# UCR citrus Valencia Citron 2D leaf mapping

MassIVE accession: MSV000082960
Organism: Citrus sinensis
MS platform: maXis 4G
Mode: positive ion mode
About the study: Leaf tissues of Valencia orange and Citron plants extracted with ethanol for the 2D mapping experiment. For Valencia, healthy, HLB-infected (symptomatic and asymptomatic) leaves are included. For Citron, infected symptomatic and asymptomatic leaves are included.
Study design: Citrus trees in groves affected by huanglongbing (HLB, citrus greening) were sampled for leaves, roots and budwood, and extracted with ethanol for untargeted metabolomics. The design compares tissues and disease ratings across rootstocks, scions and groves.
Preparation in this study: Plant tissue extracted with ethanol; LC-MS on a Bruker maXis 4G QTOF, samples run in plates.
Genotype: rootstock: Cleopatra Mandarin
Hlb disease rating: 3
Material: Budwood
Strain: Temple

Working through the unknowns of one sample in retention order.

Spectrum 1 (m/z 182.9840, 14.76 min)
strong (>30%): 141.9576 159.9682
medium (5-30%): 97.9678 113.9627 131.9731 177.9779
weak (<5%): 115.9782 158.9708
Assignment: Likely inorganic or metal-containing ion. Confidence 0.80.

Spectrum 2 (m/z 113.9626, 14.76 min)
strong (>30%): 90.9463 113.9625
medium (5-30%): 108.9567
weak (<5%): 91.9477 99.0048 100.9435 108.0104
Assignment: Likely inorganic or metal-containing ion. A better scan would help confirm this. Confidence 0.74.

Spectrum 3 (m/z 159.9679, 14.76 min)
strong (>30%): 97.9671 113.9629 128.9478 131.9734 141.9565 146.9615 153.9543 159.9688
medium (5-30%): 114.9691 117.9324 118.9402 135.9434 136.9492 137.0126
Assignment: Likely inorganic or metal-containing ion. Confidence 0.80.

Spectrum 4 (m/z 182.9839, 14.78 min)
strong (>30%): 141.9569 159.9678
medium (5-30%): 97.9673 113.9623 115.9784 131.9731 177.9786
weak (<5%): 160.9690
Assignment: Likely inorganic or metal-containing ion. Confidence 0.80.

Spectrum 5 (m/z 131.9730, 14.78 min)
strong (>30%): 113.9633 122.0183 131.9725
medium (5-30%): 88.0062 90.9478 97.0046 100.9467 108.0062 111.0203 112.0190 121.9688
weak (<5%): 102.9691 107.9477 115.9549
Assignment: Likely inorganic or metal-containing ion. Confidence 0.80.

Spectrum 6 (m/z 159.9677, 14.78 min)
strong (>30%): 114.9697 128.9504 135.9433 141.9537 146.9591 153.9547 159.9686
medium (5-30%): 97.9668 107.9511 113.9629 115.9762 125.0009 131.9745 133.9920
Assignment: Likely inorganic or metal-containing ion. Confidence 0.80.

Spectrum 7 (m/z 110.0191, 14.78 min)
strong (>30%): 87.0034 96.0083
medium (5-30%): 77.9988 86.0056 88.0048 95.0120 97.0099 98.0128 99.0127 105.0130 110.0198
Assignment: Reads as magnesium adduct ion (MgC2H7O2Na+). Confidence 0.81.

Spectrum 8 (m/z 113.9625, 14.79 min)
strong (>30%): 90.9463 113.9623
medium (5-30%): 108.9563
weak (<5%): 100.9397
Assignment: Likely inorganic or metal-containing ion. A better scan would help confirm this. Confidence 0.76.

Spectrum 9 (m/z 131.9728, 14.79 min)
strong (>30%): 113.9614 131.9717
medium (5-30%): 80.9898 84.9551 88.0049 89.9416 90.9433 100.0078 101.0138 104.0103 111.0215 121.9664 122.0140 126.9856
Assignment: Reads as iron adduct ion (FeC2H6NO2+). Confidence 0.97.

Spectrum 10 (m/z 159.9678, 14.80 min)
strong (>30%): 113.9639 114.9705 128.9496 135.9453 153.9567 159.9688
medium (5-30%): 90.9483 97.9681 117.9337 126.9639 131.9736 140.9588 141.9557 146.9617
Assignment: Likely inorganic or metal-containing ion. Confidence 0.80.

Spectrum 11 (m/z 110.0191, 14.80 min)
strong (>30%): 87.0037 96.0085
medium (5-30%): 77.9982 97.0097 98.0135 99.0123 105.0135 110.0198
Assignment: Reads as magnesium adduct ion (MgC2H7O2Na+). Confidence 0.81.

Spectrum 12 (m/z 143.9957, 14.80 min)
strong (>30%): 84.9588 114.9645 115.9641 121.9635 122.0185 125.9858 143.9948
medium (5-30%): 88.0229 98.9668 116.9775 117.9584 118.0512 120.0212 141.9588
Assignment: Likely inorganic or metal-containing ion. Confidence 0.80.

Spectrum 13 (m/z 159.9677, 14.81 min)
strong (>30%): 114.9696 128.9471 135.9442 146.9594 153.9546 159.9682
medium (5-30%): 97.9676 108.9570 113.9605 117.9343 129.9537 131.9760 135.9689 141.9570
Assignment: Likely inorganic or metal-containing ion. Confidence 0.80.

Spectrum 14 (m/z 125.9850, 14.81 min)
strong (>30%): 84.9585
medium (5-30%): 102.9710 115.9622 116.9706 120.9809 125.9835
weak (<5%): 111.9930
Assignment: Likely inorganic or metal-containing ion. Confidence 0.80.

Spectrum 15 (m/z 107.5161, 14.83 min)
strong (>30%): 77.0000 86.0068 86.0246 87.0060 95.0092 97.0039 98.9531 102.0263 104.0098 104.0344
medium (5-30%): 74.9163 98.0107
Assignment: Formula: undetermined. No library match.

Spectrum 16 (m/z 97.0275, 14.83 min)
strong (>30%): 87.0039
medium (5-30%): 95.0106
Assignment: Best ion formula, uncertain: C5H5O2+. A better scan would help confirm this. Some main peaks are unassigned, so the spectrum may be mixed.

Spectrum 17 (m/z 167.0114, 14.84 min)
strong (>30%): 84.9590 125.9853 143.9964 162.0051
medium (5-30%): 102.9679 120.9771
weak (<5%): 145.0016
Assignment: Likely inorganic or metal-containing ion. Confidence 0.80.

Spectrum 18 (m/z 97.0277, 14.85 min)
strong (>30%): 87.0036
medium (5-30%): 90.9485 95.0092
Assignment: Best ion formula, uncertain: C5H5O2+. A better scan would help confirm this. Some main peaks are unassigned, so the spectrum may be mixed.

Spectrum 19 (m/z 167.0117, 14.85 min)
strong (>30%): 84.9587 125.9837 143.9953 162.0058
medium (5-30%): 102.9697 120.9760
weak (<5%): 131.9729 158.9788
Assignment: Likely inorganic or metal-containing ion. Confidence 0.80.

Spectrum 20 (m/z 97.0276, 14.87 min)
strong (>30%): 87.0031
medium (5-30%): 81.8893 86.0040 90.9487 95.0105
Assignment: Best ion formula, uncertain: C5H5O2+. A better scan would help confirm this. Some main peaks are unassigned, so the spectrum may be mixed.

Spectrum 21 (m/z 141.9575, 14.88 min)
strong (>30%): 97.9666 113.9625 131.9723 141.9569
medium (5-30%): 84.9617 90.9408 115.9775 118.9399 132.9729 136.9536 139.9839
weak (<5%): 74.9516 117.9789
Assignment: Likely inorganic or metal-containing ion. Confidence 0.80.

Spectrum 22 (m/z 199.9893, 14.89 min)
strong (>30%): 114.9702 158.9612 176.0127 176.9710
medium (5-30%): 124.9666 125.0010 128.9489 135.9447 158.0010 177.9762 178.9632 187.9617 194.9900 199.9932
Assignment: Likely inorganic or metal-containing ion. Confidence 0.80.

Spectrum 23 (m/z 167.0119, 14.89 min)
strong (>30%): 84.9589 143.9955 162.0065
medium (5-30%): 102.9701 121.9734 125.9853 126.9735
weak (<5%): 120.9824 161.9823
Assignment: Likely inorganic or metal-containing ion. Confidence 0.80.

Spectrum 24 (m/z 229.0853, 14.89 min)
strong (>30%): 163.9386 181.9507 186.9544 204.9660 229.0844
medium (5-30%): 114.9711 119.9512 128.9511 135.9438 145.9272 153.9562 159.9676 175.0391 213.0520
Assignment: C14H13O3+; most likely C14H12O3 as [M+H]+. No structure assigned. Some main peaks are unassigned, so the spectrum may be mixed.

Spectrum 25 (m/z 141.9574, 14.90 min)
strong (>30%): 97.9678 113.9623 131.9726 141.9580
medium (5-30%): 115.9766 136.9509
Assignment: Likely inorganic or metal-containing ion. Confidence 0.80.

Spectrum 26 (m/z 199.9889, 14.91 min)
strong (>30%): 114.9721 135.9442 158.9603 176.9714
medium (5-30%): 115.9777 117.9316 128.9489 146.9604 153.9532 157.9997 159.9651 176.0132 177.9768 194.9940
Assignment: Likely inorganic or metal-containing ion. A better scan would help confirm this. Confidence 0.78.

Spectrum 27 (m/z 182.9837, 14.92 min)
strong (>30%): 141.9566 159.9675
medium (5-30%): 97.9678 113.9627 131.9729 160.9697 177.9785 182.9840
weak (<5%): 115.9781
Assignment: Likely inorganic or metal-containing ion. Confidence 0.80.

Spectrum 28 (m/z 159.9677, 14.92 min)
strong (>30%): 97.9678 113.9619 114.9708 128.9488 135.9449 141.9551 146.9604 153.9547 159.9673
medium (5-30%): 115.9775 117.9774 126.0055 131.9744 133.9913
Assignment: Likely inorganic or metal-containing ion. Confidence 0.80.

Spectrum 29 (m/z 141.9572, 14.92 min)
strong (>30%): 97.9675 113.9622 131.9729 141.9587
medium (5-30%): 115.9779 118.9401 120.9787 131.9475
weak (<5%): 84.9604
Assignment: Likely inorganic or metal-containing ion. Confidence 0.80.
